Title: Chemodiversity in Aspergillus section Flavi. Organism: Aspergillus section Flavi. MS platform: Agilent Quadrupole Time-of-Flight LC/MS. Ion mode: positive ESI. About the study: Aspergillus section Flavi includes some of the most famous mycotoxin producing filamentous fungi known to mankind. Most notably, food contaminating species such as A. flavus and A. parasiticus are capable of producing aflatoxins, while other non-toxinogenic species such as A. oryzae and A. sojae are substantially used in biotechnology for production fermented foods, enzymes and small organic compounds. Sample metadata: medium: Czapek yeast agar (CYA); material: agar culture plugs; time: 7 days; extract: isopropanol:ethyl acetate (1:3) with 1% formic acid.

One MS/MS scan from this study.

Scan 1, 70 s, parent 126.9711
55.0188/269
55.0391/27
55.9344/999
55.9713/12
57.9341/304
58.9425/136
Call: Likely inorganic or metal-containing ion. Estimated probability 0.80.
